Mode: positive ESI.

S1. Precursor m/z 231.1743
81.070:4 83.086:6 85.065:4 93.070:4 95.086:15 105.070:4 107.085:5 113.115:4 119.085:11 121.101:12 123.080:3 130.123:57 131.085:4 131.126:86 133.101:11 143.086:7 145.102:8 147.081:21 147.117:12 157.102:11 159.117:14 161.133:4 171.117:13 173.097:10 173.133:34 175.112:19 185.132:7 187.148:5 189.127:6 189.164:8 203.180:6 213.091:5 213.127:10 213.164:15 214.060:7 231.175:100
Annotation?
Fragments: 173.133 C13H17+, 147.081 C10H11O+. Ion formula C16H23O+; adduct and structure open. Retention time: 8.3 min.

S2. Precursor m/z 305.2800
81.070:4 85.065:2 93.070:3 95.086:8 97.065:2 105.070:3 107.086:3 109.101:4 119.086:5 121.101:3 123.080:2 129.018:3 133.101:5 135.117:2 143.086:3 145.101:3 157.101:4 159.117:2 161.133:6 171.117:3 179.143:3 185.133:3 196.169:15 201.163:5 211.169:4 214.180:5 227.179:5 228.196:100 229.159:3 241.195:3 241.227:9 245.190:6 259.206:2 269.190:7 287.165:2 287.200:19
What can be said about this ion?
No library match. Candidate ion formulas, none certain: C16H37N2O3+ (58% of fragment height). Small ions: 95.086 C7H11+. Retention time: 8.7 min.

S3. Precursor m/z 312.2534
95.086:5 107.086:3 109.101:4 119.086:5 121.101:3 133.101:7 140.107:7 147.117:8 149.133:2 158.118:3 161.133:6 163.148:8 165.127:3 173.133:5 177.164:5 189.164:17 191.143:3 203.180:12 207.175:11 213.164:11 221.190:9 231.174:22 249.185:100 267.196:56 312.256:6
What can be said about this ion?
Main product ions: 267.196 C16H27O3+, 249.185 C16H25O2+. C18H34NO3+; most likely C18H30O3 as [M+NH4]+. No structure assigned. Retention time: 8.3 min.

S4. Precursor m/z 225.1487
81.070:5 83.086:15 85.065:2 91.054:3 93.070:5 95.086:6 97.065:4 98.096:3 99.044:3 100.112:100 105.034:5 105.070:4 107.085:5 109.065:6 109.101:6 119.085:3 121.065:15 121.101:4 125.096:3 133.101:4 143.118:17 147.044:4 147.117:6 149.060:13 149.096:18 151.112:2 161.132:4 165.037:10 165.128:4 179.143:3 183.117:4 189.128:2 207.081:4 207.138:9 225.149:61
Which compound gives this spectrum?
Ion formula C13H21O3+; adduct and structure open. This scan alone may not settle the call. Retention time: 8.6 min.

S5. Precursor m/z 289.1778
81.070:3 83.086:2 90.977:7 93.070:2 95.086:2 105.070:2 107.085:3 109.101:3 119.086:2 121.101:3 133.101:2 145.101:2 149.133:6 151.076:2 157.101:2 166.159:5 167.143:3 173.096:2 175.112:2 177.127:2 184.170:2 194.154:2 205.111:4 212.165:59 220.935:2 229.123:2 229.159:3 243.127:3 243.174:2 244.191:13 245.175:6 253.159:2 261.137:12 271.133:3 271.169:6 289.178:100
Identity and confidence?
Ion formula C16H26NaO3+; adduct and structure open. This ion alone may not settle the call. Retention time: 8.4 min.

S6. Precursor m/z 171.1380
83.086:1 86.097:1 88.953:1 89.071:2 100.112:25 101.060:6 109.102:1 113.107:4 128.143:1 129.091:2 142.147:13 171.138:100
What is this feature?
Main product ions: 129.091 C7H13O2+, 109.102 C8H13+, 101.060 C5H9O2+. C10H19O2+; most likely C10H18O2 as [M+H]+. No structure assigned. Retention time: 8.7 min.

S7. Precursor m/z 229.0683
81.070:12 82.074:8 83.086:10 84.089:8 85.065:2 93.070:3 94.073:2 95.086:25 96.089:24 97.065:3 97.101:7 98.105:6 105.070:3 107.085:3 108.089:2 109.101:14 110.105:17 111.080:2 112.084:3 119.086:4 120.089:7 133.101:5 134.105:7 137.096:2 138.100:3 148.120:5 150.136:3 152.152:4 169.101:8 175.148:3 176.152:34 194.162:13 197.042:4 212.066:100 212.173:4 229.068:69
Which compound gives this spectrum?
Peaks explained: 197.042 C13H9S+, 169.101 C13H13+, 81.070 C6H9+. Tentative composition C14H13OS+. Retention time: 8.3 min.

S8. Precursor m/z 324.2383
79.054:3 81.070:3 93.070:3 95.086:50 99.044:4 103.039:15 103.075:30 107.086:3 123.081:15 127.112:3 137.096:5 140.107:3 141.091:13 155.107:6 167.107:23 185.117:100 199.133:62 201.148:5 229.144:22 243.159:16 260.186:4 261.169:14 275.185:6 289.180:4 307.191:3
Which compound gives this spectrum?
Assigned ions: 229.144 C12H21O4+, 167.107 C10H15O2+, 103.075 C5H11O2+, 95.086 C7H11+. C15H34NO6+; most likely C15H30O6 as [M+NH4]+. No structure assigned. Retention time: 8.5 min.

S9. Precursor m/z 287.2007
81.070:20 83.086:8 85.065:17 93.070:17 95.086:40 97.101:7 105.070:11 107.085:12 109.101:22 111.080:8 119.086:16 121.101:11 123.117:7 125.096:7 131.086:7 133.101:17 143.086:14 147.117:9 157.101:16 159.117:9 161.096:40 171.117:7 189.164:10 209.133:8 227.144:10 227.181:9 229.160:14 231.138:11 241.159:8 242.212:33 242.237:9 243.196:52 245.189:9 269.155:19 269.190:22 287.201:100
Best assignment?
Peaks explained: 161.096 C11H13O+, 95.086 C7H11+. Ion formula C19H27O2+; adduct and structure open. Retention time: 8.5 min.

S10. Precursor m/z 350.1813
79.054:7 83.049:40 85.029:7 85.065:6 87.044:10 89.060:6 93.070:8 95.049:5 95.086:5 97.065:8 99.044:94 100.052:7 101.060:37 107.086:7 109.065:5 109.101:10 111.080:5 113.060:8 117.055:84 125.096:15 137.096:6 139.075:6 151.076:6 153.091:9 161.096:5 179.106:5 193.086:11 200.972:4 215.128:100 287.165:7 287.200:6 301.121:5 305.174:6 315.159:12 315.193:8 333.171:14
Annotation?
Main product ions: 215.128 C11H19O4+, 117.055 C5H9O3+, 99.044 C5H7O2+. C15H28NO8+; most likely C15H24O8 as [M+NH4]+. No structure assigned. Retention time: 8.7 min.

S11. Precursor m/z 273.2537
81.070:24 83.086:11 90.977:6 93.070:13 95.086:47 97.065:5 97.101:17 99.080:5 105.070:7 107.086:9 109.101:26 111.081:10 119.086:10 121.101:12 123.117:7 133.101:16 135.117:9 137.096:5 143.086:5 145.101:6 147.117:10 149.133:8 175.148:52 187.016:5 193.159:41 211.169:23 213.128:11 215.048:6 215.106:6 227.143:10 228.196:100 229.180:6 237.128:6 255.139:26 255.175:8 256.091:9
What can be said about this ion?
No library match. Candidate ion formulas, none certain: C15H33N2O2+ (64% of fragment height). Neutral losses: C2H7N to 228.196. Small ions: 109.101 C8H13+, 95.086 C7H11+, 81.070 C6H9+. Retention time: 8.4 min.

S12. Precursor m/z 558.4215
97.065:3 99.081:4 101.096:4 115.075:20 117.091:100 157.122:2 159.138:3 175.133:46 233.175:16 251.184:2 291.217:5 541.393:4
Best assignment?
Peaks explained: 291.217 C15H31O5+, 233.175 C12H25O4+, 175.133 C9H19O3+, 117.091 C6H13O2+, 115.075 C6H11O2+, 99.081 C6H11O+. Tentatively PPG (9), CC(O)COC(C)COC(C)COC(C)COC(C)COC(C)COC(C)COC(C)COC(C)CO (C27H56O10, [M+NH4]+). Likely class: Organooxygen compounds. Retention time: 8.6 min.
Candidates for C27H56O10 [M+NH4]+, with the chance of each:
67% PPG (9), CC(O)COC(C)COC(C)COC(C)COC(C)COC(C)COC(C)COC(C)COC(C)CO
33% not listed

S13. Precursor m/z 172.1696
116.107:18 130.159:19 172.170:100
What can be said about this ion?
Assigned ions: 130.159 C8H20N+, 116.107 C6H14NO+. C10H22NO+; most likely C10H21NO as [M+H]+. No structure assigned. Likely class: Carboxylic acids and derivatives. Retention time: 8.5 min.
Candidates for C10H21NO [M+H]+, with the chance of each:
39% N,N-Dibutylacetamide, CCCCN(CCCC)C(C)=O
61% not listed

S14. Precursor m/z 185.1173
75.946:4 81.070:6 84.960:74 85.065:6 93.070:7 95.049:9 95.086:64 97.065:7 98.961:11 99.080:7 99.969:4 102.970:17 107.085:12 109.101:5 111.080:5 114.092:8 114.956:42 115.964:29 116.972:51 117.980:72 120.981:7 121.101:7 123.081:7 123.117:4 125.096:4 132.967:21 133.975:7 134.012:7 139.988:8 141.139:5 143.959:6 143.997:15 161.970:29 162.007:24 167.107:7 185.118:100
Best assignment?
Tentative composition C10H17O3+. This scan alone may not settle the call. Much of the strong signal is not assigned to this ion. Retention time: 8.4 min.

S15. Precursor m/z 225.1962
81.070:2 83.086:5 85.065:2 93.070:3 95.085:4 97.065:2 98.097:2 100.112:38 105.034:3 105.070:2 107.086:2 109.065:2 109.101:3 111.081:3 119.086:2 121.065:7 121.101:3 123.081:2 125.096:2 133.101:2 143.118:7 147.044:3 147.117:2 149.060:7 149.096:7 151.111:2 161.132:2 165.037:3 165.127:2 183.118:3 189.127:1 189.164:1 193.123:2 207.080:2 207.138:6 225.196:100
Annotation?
Assigned ions: 143.118 C7H15N2O+, 121.065 C8H9O+, 109.101 C8H13+, 100.112 C6H14N+, 95.085 C7H11+, 83.086 C6H11+. Tentatively Dicyclohexylurea, O=C(NC1CCCCC1)NC1CCCCC1 or a related isomer (C13H24N2O, [M+H]+). Retention time: 8.6 min.
Candidates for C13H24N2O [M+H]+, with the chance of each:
18% Dicyclohexylurea, O=C(NC1CCCCC1)NC1CCCCC1
82% not listed

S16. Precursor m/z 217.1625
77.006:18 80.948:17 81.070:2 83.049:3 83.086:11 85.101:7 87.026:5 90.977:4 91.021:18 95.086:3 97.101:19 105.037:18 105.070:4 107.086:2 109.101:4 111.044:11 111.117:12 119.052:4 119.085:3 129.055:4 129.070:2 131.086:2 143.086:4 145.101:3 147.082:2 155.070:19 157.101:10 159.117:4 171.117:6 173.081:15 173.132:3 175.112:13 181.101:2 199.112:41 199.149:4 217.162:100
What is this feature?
Tentative composition C12H25OS+. The call may need more than this one scan. Retention time: 8.8 min.

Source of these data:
Source given for the study: environmental samples
Acquired on: Q Exactive
Sample: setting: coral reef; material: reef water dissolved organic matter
Project: Moorea2021 Diel PearlJam Recharge
